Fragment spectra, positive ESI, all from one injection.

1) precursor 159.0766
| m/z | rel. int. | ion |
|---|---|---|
| 57.0456 | 5 | C2H5N2+ (loss of C4H6O3) |
| 59.0500 | 16 | C3H7O+ (loss of C3H4N2O2) |
| 69.0343 | 4 | C4H5O+ (loss of C2H6N2O2) |
| 70.0659 | 16 | C4H8N+ (loss of C2H3NO3) |
| 72.0452 | 5 | C3H6NO+ (loss of C3H5NO2) |
| 72.0816 | 8 | C4H10N+ (loss of C2HNO3) |
| 84.0815 | 5 | C5H10N+ (loss of CHNO3) |
| 86.0607 | 19 | C4H8NO+ (loss of C2H3NO2) |
| 87.0447 | 20 | C4H7O2+ (loss of C2H4N2O) |
| 88.0762 | 4 | C4H10NO+ (loss of C2HNO2) |
| 96.0814 | 14 |  |
| 98.0606 | 6 | C5H8NO+ (loss of CH3NO2) |
| 99.0453 | 6 | C5H7O2+ (loss of CH4N2O) |
| 99.0559 | 28 | C4H7N2O+ (loss of C2H4O2) |
| 100.0764 | 18 | C5H10NO+ (loss of CHNO2) |
| 101.0603 | 100 | C5H9O2+ (loss of CH2N2O) |
| 104.0712 | 9 | C4H10NO2+ (loss of C2HNO) |
| 112.0763 | 4 |  |
| 114.0555 | 6 | C5H8NO2+ (loss of CH3NO) |
| 114.0919 | 32 |  |
| 118.0868 | 12 |  |
| 128.0824 | 6 |  |
| 130.0866 | 6 |  |
| 142.0867 | 22 |  |
| 159.0773 | 8 | C6H11N2O3+ (precursor) |
-> C6H11N2O3+; most likely C6H10N2O3 as [M+H]+. No structure assigned. Elutes at 1.0 min.

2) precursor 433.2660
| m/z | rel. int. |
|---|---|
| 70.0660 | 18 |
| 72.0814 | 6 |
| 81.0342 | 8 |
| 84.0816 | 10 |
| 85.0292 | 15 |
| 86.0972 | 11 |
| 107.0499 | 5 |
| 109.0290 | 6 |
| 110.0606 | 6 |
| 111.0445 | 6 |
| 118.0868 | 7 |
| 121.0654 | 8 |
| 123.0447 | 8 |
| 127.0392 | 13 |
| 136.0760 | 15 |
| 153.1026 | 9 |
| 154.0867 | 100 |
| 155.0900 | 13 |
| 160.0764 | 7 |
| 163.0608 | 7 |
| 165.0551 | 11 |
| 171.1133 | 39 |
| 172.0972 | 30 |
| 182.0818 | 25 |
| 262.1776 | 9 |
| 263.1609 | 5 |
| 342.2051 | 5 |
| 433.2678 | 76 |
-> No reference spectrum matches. Ranked ion formulas (unconfirmed): C19H37N4O7+, score 0.29. By mass alone: 172.0972 C8H14NO3+, 171.1133 C8H15N2O2+, 163.0608 C6H11O5+, 154.0867 C8H12NO2+, 153.1026 C8H13N2O+, 136.0760 C8H10NO+, 127.0392 C6H7O3+, 123.0447 C7H7O2+, 121.0654 C8H9O+, 118.0868 C5H12NO2+, 111.0445 C6H7O2+, 110.0606 C6H8NO+, 109.0290 C6H5O2+, 107.0499 C7H7O+, 86.0972 C5H12N+, 85.0292 C4H5O2+, 84.0816 C5H10N+, 81.0342 C5H5O+, 72.0814 C4H10N+. Elutes at 1.1 min.

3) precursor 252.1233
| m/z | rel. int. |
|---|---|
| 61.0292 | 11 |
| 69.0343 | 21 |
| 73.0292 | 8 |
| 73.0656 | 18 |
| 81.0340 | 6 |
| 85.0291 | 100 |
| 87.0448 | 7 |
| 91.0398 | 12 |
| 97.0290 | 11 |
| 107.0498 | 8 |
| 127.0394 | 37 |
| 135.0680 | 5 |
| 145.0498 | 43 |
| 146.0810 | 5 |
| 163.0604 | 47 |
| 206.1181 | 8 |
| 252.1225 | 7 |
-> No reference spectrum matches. No formula scored well. By mass alone: 145.0498 C6H9O4+, 127.0394 C6H7O3+, 107.0498 C7H7O+, 97.0290 C5H5O2+, 91.0398 C3H7O3+, 87.0448 C4H7O2+, 85.0291 C4H5O2+, 81.0340 C5H5O+. Elutes at 1.1 min.

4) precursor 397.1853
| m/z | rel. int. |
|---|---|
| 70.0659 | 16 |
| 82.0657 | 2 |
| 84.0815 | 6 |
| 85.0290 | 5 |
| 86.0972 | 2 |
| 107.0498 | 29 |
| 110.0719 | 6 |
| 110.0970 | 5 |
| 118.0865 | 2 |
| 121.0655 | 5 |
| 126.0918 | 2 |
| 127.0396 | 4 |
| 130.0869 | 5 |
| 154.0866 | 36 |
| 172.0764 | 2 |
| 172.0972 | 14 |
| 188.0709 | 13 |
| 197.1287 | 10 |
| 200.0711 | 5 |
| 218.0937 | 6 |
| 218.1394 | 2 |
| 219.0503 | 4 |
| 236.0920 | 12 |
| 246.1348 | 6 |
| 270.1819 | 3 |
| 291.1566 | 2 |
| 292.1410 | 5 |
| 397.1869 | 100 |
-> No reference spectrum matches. No formula scored well. By mass alone: 172.0972 C8H14NO3+, 154.0866 C8H12NO2+, 130.0869 C6H12NO2+, 127.0396 C6H7O3+, 126.0918 C7H12NO+, 121.0655 C8H9O+, 118.0865 C5H12NO2+, 110.0970 C7H12N+, 110.0719 C5H8N3+, 107.0498 C7H7O+, 86.0972 C5H12N+, 85.0290 C4H5O2+, 84.0815 C5H10N+, 82.0657 C5H8N+. Possible markers: 110.0719 (histidine immonium), 84.0815 (lysine or pipecolate immonium). Elutes at 1.1 min.

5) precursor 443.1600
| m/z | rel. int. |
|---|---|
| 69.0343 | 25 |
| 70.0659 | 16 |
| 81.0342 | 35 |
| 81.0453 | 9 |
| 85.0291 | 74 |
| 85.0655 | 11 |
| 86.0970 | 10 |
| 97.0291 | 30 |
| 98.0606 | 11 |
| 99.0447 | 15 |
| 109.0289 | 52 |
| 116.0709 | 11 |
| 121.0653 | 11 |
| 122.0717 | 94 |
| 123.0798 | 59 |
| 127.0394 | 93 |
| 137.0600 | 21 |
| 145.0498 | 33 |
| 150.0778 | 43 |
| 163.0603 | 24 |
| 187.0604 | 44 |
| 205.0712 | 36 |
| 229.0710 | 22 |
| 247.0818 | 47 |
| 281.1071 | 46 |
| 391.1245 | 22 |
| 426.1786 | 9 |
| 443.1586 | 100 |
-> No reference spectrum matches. Ranked ion formulas (unconfirmed): C18H27N4O7S+, score 0.17. Mass differences fit C6H10O5 to 281.1071. By mass alone: 150.0778 C6H8N5+, 145.0498 C6H9O4+, 127.0394 C6H7O3+, 122.0717 C6H8N3+, 121.0653 C8H9O+, 116.0709 C5H10NO2+, 109.0289 C6H5O2+, 99.0447 C5H7O2+, 98.0606 C5H8NO+, 97.0291 C5H5O2+, 86.0970 C5H12N+, 85.0655 C5H9O+, 85.0291 C4H5O2+, 81.0453 C4H5N2+, 81.0342 C5H5O+. Elutes at 1.1 min.

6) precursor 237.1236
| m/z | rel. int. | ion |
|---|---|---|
| 70.0660 | 7 | C4H8N+ (loss of C8H9NO3) |
| 87.0447 | 9 | C4H7O2+ (loss of C8H10N2O) |
| 107.0497 | 18 | C7H7O+ (loss of C5H10N2O2) |
| 121.0650 | 7 | C8H9O+ (loss of C4H8N2O2) |
| 130.0502 | 5 | C5H8NO3+ (loss of C7H9N) |
| 137.0601 | 10 | C8H9O2+ (loss of C4H8N2O) |
| 138.0551 | 5 | C7H8NO2+ (loss of C5H9NO) |
| 140.0345 | 9 | C6H6NO3+ (loss of C6H11N) |
| 146.0604 | 16 | C9H8NO+ (loss of C3H9NO2) |
| 148.0762 | 7 | C9H10NO+ (loss of C3H7NO2) |
| 150.0552 | 5 | C8H8NO2+ (loss of C4H9NO) |
| 152.0706 | 6 | C8H10NO2+ (loss of C4H7NO) |
| 163.1228 | 6 | C10H15N2+ (loss of C2H2O3) |
| 164.0711 | 7 | C9H10NO2+ (loss of C3H7NO) |
| 174.0912 | 5 | C11H12NO+ (loss of CH5NO2) |
| 178.0863 | 7 | C10H12NO2+ (loss of C2H5NO) |
| 190.0863 | 5 | C11H12NO2+ (loss of CH5NO) |
| 191.1182 | 7 | C11H15N2O+ (loss of CH2O2) |
| 192.0655 | 47 | C10H10NO3+ (loss of C2H7N) |
| 192.0873 | 11 |  |
| 192.1025 | 8 | C11H14NO2+ (loss of CH3NO) |
| 193.0695 | 7 |  |
| 202.0849 | 6 |  |
| 204.0897 | 10 | C11H12N2O2+• |
| 219.0827 | 5 |  |
| 219.1131 | 16 | C12H15N2O2+ (loss of H2O) |
| 220.0962 | 21 |  |
| 237.1234 | 100 | C12H17N2O3+ (precursor) |
-> C12H17N2O3+; most likely C12H16N2O3 as [M+H]+. No structure assigned. Elutes at 1.1 min.

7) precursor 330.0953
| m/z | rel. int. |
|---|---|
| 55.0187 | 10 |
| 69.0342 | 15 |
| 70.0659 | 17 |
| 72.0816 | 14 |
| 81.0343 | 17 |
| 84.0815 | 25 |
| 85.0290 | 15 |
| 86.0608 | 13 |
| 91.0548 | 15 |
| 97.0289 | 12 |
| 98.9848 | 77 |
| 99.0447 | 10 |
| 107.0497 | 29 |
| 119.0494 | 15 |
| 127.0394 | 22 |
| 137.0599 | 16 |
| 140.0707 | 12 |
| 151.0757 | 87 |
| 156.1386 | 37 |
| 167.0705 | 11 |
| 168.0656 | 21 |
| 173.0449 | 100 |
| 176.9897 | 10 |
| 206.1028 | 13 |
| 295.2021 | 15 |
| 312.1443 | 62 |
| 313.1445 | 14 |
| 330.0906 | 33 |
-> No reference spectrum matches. Ranked ion formulas (unconfirmed): C10H21NO9P+, score 0.49. By mass alone: 173.0449 C7H9O5+, 140.0707 C7H10NO2+, 127.0394 C6H7O3+, 107.0497 C7H7O+, 99.0447 C5H7O2+, 97.0289 C5H5O2+, 91.0548 C7H7+, 86.0608 C4H8NO+, 85.0290 C4H5O2+, 84.0815 C5H10N+, 81.0343 C5H5O+, 72.0816 C4H10N+, 69.0342 C4H5O+. Possible markers: 91.0548 (benzyl or tropylium), 84.0815 (lysine or pipecolate immonium). Elutes at 1.1 min.

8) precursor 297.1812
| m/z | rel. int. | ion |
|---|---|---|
| 70.0660 | 11 | C4H8N+ |
| 84.0814 | 10 | C5H10N+ |
| 86.0608 | 11 | C4H8NO+ |
| 97.0292 | 10 | C5H5O2+ |
| 101.0603 | 100 | C5H9O2+ (loss of C10H16N2O2) |
| 107.0497 | 27 | C7H7O+ (loss of C8H18N2O3) |
| 110.0718 | 16 |  |
| 119.0707 | 38 | C5H11O3+ (loss of C10H14N2O) |
| 121.0651 | 12 | C8H9O+ (loss of C7H16N2O3) |
| 122.0718 | 57 |  |
| 125.0714 | 25 | C6H9N2O+ (loss of C9H16O3) |
| 127.0394 | 19 | C6H7O3+ (loss of C9H18N2O) |
| 128.0709 | 9 | C6H10NO2+ (loss of C9H15NO2) |
| 136.0757 | 11 | C8H10NO+ (loss of C7H15NO3) |
| 136.0872 | 14 |  |
| 149.0711 | 19 | C8H9N2O+ (loss of C7H16O3) |
| 154.0865 | 11 | C8H12NO2+ (loss of C7H13NO2) |
| 156.0773 | 10 |  |
| 163.0869 | 14 | C9H11N2O+ (loss of C6H14O3) |
| 166.0863 | 15 | C9H12NO2+ (loss of C6H13NO2) |
| 172.0969 | 14 | C8H14NO3+ (loss of C7H11NO) |
| 184.1084 | 12 |  |
| 192.0868 | 19 |  |
| 235.1811 | 16 | C14H23N2O+ (loss of CH2O3) |
| 262.1074 | 13 |  |
| 279.1460 | 35 |  |
| 280.1182 | 21 |  |
| 297.1816 | 67 | C15H25N2O4+ (precursor) |
-> Best ion formula, uncertain: C15H25N2O4+. Elutes at 1.1 min.

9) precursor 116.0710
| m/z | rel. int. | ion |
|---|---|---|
| 56.0503 | 4 | C3H6N+ (loss of C2H4O2) |
| 69.0343 | 17 | C4H5O+ (loss of CH5NO) |
| 70.0659 | 100 | C4H8N+ (loss of CH2O2) |
| 71.0499 | 5 | C4H7O+ (loss of CH3NO) |
| 71.0693 | 8 |  |
| 98.0607 | 9 | C5H8NO+ (loss of H2O) |
| 116.0711 | 32 | C5H10NO2+ (precursor) |
-> [M+H]+ of C5H9NO2; a weak lead is Proline, O=C(O)C1CCCN1 or something close to it. Elutes at 1.1 min.
Candidates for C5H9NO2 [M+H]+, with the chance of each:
  0.29 Proline, O=C(O)C1CCCN1
  0.71 other

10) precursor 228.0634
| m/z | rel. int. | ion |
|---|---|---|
| 57.0343 | 28 | C3H5O+ (loss of C8H6NNaO2) |
| 69.0343 | 92 | C4H5O+ (loss of C7H6NNaO2) |
| 70.0659 | 80 | C4H8N+ (loss of C7H3NaO3) |
| 71.0499 | 24 | C4H7O+ (loss of C7H4NNaO2) |
| 81.0342 | 42 | C5H5O+ (loss of C6H6NNaO2) |
| 84.0815 | 49 |  |
| 85.0291 | 68 | C4H5O2+ (loss of C7H6NNaO) |
| 85.0656 | 29 | C5H9O+ (loss of C6H2NNaO2) |
| 85.0847 | 29 |  |
| 93.0705 | 20 | C7H9+ (loss of C4H2NNaO3) |
| 97.0290 | 48 | C5H5O2+ (loss of C6H6NNaO) |
| 97.0653 | 19 | C6H9O+ (loss of C5H2NNaO2) |
| 98.0605 | 19 | C5H8NO+ (loss of C6H3NaO2) |
| 99.0449 | 25 | C5H7O2+ (loss of C6H4NNaO) |
| 109.0287 | 20 | C6H5O2+ (loss of C5H6NNaO) |
| 109.0655 | 19 | C7H9O+ (loss of C4H2NNaO2) |
| 121.0651 | 18 | C8H9O+ (loss of C3H2NNaO2) |
| 122.0846 | 25 |  |
| 127.0394 | 87 | C6H7O3+ (loss of C5H4NNa) |
| 129.0551 | 22 | C6H9O3+ (loss of C5H2NNa) |
| 139.0869 | 19 |  |
| 140.0707 | 19 | C7H10NO2+ (loss of C4HNaO) |
| 142.0866 | 98 |  |
| 151.0753 | 25 | C9H11O2+ (loss of C2NNaO) |
| 151.0868 | 100 |  |
| 193.0978 | 40 |  |
| 210.1271 | 29 |  |
| 211.1080 | 21 |  |
-> The ion is C11H11NNaO3+. This ion alone may not settle the call. Elutes at 1.1 min.

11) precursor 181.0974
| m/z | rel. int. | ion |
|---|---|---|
| 69.0342 | 6 | C4H5O+ (loss of C5H8N2O) |
| 70.0659 | 8 | C4H8N+ (loss of C5H5NO2) |
| 85.0290 | 6 | C4H5O2+ (loss of C5H8N2) |
| 86.0607 | 18 | C4H8NO+ (loss of C5H5NO) |
| 87.0448 | 7 | C4H7O2+ (loss of C5H6N2) |
| 94.0657 | 53 | C6H8N+ (loss of C3H5NO2) |
| 95.0498 | 6 | C6H7O+ (loss of C3H6N2O) |
| 96.0451 | 6 | C5H6NO+ (loss of C4H7NO) |
| 97.0291 | 14 | C5H5O2+ (loss of C4H8N2) |
| 98.0606 | 14 | C5H8NO+ (loss of C4H5NO) |
| 107.0497 | 7 | C7H7O+ (loss of C2H6N2O) |
| 109.0766 | 8 | C6H9N2+ (loss of C3H4O2) |
| 122.0603 | 7 | C7H8NO+ (loss of C2H5NO) |
| 122.0969 | 7 | C8H12N+ (loss of CHNO2) |
| 123.0806 | 8 | C8H11O+ (loss of CH2N2O) |
| 135.0918 | 21 | C8H11N2+ (loss of CH2O2) |
| 136.0757 | 33 | C8H10NO+ (loss of CH3NO) |
| 136.0869 | 48 |  |
| 137.0597 | 6 | C8H9O2+ (loss of CH4N2) |
| 137.1074 | 15 | C8H13N2+ (loss of CO2) |
| 140.1072 | 30 |  |
| 154.0977 | 55 |  |
| 163.0869 | 12 | C9H11N2O+ (loss of H2O) |
| 164.0707 | 17 | C9H10NO2+ (loss of NH3) |
| 164.1070 | 9 |  |
| 165.0550 | 6 |  |
| 165.0908 | 6 |  |
| 181.0973 | 100 | C9H13N2O2+ (precursor) |
-> The ion is C9H13N2O2+. Elutes at 1.1 min.

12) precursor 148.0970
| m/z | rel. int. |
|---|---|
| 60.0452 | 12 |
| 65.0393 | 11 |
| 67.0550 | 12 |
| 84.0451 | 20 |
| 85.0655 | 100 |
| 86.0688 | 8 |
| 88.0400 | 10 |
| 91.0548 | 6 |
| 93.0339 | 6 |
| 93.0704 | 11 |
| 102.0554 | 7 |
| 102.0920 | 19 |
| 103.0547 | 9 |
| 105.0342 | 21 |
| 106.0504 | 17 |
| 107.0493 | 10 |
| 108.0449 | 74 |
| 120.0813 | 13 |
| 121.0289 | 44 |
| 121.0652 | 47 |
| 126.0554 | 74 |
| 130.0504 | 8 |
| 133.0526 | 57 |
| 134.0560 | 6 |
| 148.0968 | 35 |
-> The ion is C6H14NO3+. Elutes at 1.1 min.

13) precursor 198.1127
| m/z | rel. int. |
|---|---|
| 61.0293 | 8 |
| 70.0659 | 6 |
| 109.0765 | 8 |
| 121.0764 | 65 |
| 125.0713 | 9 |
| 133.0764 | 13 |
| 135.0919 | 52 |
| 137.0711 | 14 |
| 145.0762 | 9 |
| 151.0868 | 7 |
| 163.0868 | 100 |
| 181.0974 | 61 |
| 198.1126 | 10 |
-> The ion is C10H16NO3+. This scan alone may not settle the call. Some main peaks are unassigned, so the spectrum may be mixed. Elutes at 1.1 min.

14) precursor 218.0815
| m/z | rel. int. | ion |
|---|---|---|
| 70.0659 | 9 | C4H8N+ (loss of C8H4O3) |
| 84.0449 | 5 | C4H6NO+ (loss of C8H6O2) |
| 84.0815 | 10 |  |
| 85.0291 | 46 | C4H5O2+ (loss of C8H7NO) |
| 86.0607 | 17 | C4H8NO+ (loss of C8H4O2) |
| 86.0971 | 6 |  |
| 96.0450 | 100 | C5H6NO+ (loss of C7H6O2) |
| 97.0291 | 5 | C5H5O2+ (loss of C7H7NO) |
| 97.0482 | 5 |  |
| 102.0918 | 7 |  |
| 107.0496 | 10 | C7H7O+ (loss of C5H5NO2) |
| 112.0510 | 27 |  |
| 112.0760 | 7 |  |
| 113.0717 | 5 |  |
| 123.0444 | 78 | C7H7O2+ (loss of C5H5NO) |
| 124.0474 | 7 |  |
| 127.0394 | 6 | C6H7O3+ (loss of C6H5N) |
| 130.0865 | 6 |  |
| 144.1020 | 7 |  |
| 148.0606 | 9 |  |
| 158.0815 | 7 |  |
| 159.0655 | 6 |  |
| 172.0975 | 9 |  |
| 172.1334 | 7 |  |
| 176.0926 | 7 |  |
| 200.0916 | 11 |  |
| 200.1284 | 22 |  |
| 218.0819 | 16 | C12H12NO3+ (precursor) |
-> Best ion formula, uncertain: C12H12NO3+. Elutes at 1.1 min.

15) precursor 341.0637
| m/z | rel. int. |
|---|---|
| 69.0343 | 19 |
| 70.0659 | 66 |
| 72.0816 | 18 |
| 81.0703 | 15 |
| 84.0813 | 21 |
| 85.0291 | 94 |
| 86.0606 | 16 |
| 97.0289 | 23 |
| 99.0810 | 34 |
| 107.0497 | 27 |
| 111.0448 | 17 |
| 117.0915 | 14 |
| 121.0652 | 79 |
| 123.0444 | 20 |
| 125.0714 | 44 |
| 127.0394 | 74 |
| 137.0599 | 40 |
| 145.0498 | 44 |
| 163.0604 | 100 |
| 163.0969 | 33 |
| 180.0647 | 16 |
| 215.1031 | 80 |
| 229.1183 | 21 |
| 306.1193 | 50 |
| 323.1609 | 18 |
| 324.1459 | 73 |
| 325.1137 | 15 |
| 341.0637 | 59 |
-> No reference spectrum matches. No formula scored well. By mass alone: 163.0969 C7H15O4+, 145.0498 C6H9O4+, 127.0394 C6H7O3+, 125.0714 C6H9N2O+, 123.0444 C7H7O2+, 121.0652 C8H9O+, 117.0915 C6H13O2+, 111.0448 C6H7O2+, 107.0497 C7H7O+, 99.0810 C6H11O+, 97.0289 C5H5O2+, 86.0606 C4H8NO+, 85.0291 C4H5O2+, 84.0813 C5H10N+, 81.0703 C6H9+. Possible markers: 84.0813 (lysine or pipecolate immonium). Elutes at 1.1 min.

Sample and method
Organism: Cyrtopodium glutiniferum
Acquired on: Q Exactive Plus
Study design: Extracts of the orchid Cyrtopodium glutiniferum from the Brazilian Atlantic Forest were profiled by LC-MS for bioprospecting of potentially therapeutic compounds. Runs come from two sample groups, each with three samples injected in triplicate.
Preparation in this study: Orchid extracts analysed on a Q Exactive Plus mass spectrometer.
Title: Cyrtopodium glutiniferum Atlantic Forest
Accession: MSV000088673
